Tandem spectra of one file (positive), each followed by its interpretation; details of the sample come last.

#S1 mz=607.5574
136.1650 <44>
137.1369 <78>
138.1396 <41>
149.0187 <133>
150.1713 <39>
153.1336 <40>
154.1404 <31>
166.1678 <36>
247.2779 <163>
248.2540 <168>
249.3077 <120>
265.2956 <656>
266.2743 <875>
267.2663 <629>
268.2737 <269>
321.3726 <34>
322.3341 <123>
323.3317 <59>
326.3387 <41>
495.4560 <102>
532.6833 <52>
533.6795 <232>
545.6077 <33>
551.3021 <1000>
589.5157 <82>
Ion formula probably C39H73O4+. The selected precursor is its M+2 isotope peak. It comes off at 22.6 min.

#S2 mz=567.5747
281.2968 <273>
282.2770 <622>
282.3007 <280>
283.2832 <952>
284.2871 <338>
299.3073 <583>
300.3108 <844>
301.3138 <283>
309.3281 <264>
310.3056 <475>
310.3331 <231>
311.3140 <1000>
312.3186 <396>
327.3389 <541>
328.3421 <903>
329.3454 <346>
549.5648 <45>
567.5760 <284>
The ion is C36H73N2O2+. The selected precursor is its M+2 isotope peak. It comes off at 23.1 min.

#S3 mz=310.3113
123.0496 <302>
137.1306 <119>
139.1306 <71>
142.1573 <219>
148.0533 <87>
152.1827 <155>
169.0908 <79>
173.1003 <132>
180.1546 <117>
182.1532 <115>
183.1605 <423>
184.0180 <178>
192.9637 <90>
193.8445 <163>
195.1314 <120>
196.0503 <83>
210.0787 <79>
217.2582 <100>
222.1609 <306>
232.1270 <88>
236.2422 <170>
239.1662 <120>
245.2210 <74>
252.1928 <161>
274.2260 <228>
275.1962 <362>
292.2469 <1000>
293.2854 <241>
Ion formula probably C20H40NO+. Much of the strong signal is not assigned to this ion. It comes off at 23.1 min.

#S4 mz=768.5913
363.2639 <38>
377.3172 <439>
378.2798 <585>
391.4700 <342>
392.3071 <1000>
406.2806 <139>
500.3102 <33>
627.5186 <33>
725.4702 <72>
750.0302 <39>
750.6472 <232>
Likely the lipid PC 36:2 (C44H84NO8P, [M+H-H2O]+). Confidence 0.70. It comes off at 23.3 min.

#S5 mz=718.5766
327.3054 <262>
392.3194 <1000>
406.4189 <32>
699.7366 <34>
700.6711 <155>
Ion formula probably C40H81NO7P+. Confidence 0.74. It comes off at 23.4 min.
Fragment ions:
392.3194: C24H42NO3+
327.3054: C24H39+

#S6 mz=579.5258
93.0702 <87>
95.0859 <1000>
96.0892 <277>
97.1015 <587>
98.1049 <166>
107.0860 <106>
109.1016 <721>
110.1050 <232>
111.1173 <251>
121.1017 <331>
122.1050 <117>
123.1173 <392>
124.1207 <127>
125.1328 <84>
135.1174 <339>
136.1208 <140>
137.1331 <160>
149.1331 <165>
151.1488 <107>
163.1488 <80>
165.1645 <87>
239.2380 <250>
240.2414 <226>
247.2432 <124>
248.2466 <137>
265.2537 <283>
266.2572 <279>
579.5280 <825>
By mass alone: 165.1645 C12H21+, 163.1488 C12H19+, 151.1488 C11H19+, 149.1331 C11H17+, 137.1331 C10H17+, 135.1174 C10H15+, 125.1328 C9H17+, 123.1173 C9H15+, 121.1017 C9H13+, 111.1173 C8H15+, 109.1016 C8H13+, 107.0860 C8H11+, 97.1015 C7H13+, 95.0859 C7H11+, 93.0702 C7H9+. It comes off at 23.5 min.

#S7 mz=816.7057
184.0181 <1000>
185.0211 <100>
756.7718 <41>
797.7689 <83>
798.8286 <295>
Ion formula probably C47H96N2O6P+. The selected precursor is its M+1 isotope peak. It comes off at 23.9 min.

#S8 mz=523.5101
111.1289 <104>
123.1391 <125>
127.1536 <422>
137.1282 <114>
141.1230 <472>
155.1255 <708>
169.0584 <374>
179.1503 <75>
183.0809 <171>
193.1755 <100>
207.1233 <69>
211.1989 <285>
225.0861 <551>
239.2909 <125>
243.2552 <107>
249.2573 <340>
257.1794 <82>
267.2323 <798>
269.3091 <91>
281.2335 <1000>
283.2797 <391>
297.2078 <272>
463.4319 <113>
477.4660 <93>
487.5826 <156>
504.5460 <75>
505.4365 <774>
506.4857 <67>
Ion formula probably C34H67O3+. Another ion of the same compound would help confirm this. It comes off at 23.9 min.

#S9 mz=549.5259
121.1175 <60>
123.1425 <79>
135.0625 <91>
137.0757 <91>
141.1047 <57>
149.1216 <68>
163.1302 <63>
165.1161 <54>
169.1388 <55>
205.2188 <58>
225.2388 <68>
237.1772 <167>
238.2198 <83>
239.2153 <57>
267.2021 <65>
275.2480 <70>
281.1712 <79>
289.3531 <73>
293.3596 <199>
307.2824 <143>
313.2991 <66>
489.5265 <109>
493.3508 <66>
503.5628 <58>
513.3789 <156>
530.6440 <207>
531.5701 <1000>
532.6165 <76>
Ion formula probably C36H69O3+. This scan alone may not settle the call. Much of the strong signal is not assigned to this ion. It comes off at 24.0 min.

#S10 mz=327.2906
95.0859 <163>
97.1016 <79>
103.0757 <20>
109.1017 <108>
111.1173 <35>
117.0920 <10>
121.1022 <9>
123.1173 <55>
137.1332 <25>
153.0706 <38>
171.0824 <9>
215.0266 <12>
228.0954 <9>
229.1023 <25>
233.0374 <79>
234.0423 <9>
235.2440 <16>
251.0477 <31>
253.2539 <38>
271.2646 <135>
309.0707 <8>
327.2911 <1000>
Likely the lipid MG 17:0 (C20H40O4, [M+H-H2O]+). Confidence 0.75. It comes off at 24.0 min.
Fragment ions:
327.2911: C20H39O3+ precursor
271.2646: C17H35O2+
253.2539: C17H33O+
235.2440: C17H31+
137.1332: C10H17+
123.1173: C9H15+
121.1022: C9H13+
117.0920: C6H13O2+
111.1173: C8H15+
109.1017: C8H13+
103.0757: C5H11O2+
97.1016: C7H13+
95.0859: C7H11+

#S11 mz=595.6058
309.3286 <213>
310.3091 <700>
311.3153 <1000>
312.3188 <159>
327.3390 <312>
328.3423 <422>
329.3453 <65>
Ion formula probably C38H77N2O2+. The selected precursor is its M+2 isotope peak. It comes off at 24.2 min.

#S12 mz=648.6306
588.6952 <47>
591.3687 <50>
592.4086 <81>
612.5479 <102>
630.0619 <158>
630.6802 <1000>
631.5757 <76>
The ion is C42H82NO3+. This scan alone may not settle the call. Much of the strong signal is not assigned to this ion. It comes off at 24.6 min.

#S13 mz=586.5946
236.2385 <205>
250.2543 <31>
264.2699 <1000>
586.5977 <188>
C40H76NO+; most likely C40H79NO3 as [M+H-2H2O]+. No structure assigned. Confidence 0.86. It comes off at 24.7 min.
Fragment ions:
586.5977: C40H76NO+ precursor
264.2699: C18H34N+
236.2385: C16H30N+

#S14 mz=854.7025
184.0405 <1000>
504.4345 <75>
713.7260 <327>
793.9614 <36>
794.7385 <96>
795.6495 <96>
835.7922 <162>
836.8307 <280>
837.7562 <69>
Tentatively the lipid PC 42:1 (C50H98NO8P, [M+H-H2O]+). Confidence 0.51. It comes off at 24.8 min.
Fragment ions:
184.0405: C11H6NO2+

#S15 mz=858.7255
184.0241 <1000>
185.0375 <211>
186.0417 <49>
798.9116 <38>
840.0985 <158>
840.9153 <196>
Ion formula probably C50H99NO7P+. The selected precursor is its M+2 isotope peak. It comes off at 25.0 min.

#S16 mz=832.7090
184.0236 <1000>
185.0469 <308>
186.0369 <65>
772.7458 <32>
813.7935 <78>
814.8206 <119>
Ion formula probably C48H97NO7P+. The selected precursor is its M+2 isotope peak. It comes off at 25.0 min.

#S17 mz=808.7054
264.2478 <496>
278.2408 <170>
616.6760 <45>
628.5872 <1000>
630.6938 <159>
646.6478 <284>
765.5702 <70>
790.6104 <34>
The ion is C49H94NO7+. This scan alone may not settle the call. It comes off at 25.0 min.

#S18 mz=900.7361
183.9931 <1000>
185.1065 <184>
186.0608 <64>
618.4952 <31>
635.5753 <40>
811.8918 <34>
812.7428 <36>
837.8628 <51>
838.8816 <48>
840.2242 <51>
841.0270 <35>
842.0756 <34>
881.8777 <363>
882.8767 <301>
Ion formula probably C52H101NO8P+. The selected precursor is its M+2 isotope peak. Confidence 0.58. It comes off at 25.1 min.

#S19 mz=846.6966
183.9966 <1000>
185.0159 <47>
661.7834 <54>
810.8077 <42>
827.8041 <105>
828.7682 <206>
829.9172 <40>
Ion formula probably C48H97NO8P+. Much of the strong signal is not assigned to this ion. It comes off at 25.3 min.

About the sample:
Sample origin: Homo sapiens
MS platform: LTQ Orbitrap Velos
Sample: treatment: mock infection; strain: HEK293T-ACE2; material: cells; time: 24 h
Project: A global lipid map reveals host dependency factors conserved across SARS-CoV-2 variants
